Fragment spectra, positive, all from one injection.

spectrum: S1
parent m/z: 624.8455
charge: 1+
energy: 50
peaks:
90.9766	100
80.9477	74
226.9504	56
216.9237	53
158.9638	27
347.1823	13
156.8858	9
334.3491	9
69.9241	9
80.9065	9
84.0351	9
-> Reads as inorganic or metal-containing ion. It comes off at 8.6 min.

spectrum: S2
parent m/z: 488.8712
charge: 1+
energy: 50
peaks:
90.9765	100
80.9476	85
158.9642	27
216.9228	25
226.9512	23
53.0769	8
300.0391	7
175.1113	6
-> Reads as inorganic or metal-containing ion. It comes off at 8.6 min.

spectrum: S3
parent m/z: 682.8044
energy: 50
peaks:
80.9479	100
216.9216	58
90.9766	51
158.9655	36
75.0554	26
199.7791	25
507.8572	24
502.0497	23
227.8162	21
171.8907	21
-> Reads as inorganic or metal-containing ion. It comes off at 8.6 min.

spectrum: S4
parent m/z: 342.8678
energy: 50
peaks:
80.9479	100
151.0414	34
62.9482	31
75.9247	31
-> Reads as inorganic or metal-containing ion. It comes off at 8.6 min.

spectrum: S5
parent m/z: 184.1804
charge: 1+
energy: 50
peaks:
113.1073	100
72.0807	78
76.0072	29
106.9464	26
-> C10H22N3+; most likely C10H21N3 as [M+H]+. No structure assigned. It comes off at 8.6 min.
Assigned peaks: 113.1073 C6H13N2+ (C4H9N lost) | 72.0807 C4H10N+ (C6H12N2 lost)

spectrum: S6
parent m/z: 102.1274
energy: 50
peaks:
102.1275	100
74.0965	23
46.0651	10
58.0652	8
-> Likely Triethylamine, CCN(CC)CC (C6H15N, [M+H]+). It comes off at 8.6 min.
Chance of each structure for C6H15N [M+H]+: Triethylamine, CCN(CC)CC (71%) | none of these (29%)
Assigned peaks: 102.1275 C6H16N+ precursor | 74.0965 C4H12N+ (C2H4 lost) | 58.0652 C3H8N+ (C3H8 lost) | 46.0651 C2H8N+ (C4H8 lost)

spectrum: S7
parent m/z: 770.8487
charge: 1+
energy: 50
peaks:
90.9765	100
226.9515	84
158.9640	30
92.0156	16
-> Reads as salt cluster ion (C11H7O18F6Na10+). It comes off at 8.6 min.

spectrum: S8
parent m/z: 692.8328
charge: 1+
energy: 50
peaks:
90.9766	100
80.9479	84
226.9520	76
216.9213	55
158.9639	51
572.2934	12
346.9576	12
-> Reads as inorganic or metal-containing ion. It comes off at 8.6 min.

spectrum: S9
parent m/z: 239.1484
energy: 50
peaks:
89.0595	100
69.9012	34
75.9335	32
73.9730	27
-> C10H23O6+; most likely C10H22O6 as [M+H]+. No structure assigned. It comes off at 8.6 min.
Chance of each structure for C10H22O6 [M+H]+: pentaethylene glycol, OCCOCCOCCOCCOCCO (46%) | none of these (54%)
Assigned peaks: 89.0595 C4H9O2+ (C6H14O4 lost)

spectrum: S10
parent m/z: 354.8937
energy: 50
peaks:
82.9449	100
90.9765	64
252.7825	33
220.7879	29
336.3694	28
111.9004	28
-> Reads as inorganic or metal-containing ion. It comes off at 8.6 min.

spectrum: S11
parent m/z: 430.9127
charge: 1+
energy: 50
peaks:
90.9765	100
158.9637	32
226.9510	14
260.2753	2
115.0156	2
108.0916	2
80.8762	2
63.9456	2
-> Reads as salt cluster ion (C6H6O12Na7+). It comes off at 8.6 min.

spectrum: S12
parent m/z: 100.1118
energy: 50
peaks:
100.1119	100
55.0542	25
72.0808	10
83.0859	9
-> C6H14N+; most likely C6H13N as [M+H]+. No structure assigned. Class: Organonitrogen compounds. It comes off at 8.6 min.
Chance of each structure for C6H13N [M+H]+: Cyclohexylamine, NC1CCCCC1 (12%) | 2,2,3,3-tetramethylaziridine, CC1(C)NC1(C)C (4%) | none of these (84%)
Assigned peaks: 100.1119 C6H14N+ precursor | 83.0859 C6H11+ (NH3 lost) | 72.0808 C4H10N+ (C2H4 lost) | 55.0542 C4H7+ (C2H7N lost)

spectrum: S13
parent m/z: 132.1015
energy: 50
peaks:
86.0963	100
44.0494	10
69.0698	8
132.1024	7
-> [M+H]+ of C6H13NO2; probably Leucine, CC(C)CC(N)C(=O)O or a near isomer. It comes off at 8.6 min.
Chance of each structure for C6H13NO2 [M+H]+: Leucine, CC(C)CC(N)C(=O)O (82%) | none of these (18%)
Assigned peaks: 132.1024 C6H14NO2+ precursor | 86.0963 C5H12N+ (CH2O2 lost) | 69.0698 C5H9+ (CH5NO2 lost) | 44.0494 C2H6N+ (C4H8O2 lost)

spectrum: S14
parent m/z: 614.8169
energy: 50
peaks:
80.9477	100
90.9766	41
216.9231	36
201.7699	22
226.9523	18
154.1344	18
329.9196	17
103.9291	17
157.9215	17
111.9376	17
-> Reads as inorganic or metal-containing ion. It comes off at 8.6 min.

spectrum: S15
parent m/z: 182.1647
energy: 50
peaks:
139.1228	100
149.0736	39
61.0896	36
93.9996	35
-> Composition C10H20N3+; not identified further. This scan alone may not settle the call. Some main peaks are unassigned, so the spectrum may be mixed. It comes off at 8.6 min.

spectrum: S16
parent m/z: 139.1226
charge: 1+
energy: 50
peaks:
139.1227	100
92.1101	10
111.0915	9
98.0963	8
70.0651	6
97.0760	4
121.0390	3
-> Composition C8H15N2+; not identified further. It comes off at 8.6 min.
Assigned peaks: 139.1227 C8H15N2+ precursor | 111.0915 C6H11N2+ (C2H4 lost) | 98.0963 C6H12N+ (C2H3N lost) | 97.0760 C5H9N2+ (C3H6 lost) | 70.0651 C4H8N+ (C4H7N lost)

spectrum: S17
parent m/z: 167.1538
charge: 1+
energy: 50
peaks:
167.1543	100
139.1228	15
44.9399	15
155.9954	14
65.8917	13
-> Best ion formula, uncertain: C10H19N2+. It comes off at 8.6 min.

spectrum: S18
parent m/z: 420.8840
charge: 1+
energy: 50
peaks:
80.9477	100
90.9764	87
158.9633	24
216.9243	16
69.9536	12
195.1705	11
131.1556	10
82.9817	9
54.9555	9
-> Reads as inorganic or metal-containing ion. It comes off at 8.6 min.

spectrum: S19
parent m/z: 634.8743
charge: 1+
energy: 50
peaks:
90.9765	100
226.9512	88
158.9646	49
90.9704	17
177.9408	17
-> Reads as inorganic or metal-containing ion. It comes off at 8.6 min.

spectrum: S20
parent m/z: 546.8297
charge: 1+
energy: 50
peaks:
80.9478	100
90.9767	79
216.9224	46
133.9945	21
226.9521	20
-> Reads as inorganic or metal-containing ion. It comes off at 8.6 min.

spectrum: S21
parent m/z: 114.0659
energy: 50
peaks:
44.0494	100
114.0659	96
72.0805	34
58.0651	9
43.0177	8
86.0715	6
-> Likely Creatinine, CN1CC(=O)NC1=N (C4H7N3O, [M+H]+). It comes off at 8.6 min.
Chance of each structure for C4H7N3O [M+H]+: Creatinine, CN1CC(=O)NC1=N (87%) | none of these (13%)
Assigned peaks: 114.0659 C4H8N3O+ precursor | 86.0715 C3H8N3+ (CO lost) | 58.0651 C3H8N+ (CN2O lost) | 44.0494 C2H6N+ (C2H2N2O lost) | 43.0177 C2H3O+ (C2H5N3 lost)

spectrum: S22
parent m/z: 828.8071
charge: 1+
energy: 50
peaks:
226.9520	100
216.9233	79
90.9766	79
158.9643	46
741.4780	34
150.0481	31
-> Reads as salt cluster ion (C11H11O22ClNa13+). It comes off at 8.6 min.

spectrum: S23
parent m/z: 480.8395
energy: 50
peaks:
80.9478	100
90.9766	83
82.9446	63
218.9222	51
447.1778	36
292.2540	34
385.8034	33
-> Reads as inorganic or metal-containing ion. It comes off at 8.6 min.

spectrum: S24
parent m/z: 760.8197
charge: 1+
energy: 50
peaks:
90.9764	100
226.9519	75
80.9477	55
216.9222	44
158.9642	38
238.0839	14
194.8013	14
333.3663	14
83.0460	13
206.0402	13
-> Reads as salt cluster ion (C10H10O20ClNa12+). It comes off at 8.6 min.

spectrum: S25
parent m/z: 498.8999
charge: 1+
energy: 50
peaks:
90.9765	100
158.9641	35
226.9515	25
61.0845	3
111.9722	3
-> Reads as salt cluster ion (C7H3O10F6Na6+). It comes off at 8.6 min.

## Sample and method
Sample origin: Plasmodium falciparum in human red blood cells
Instrument: Thermo Orbitrap Exploris 240
Strain: PfD7-GFP
Health: infected
Dose: 41 µM
Material: red blood cells
Time: 8 h
Sample: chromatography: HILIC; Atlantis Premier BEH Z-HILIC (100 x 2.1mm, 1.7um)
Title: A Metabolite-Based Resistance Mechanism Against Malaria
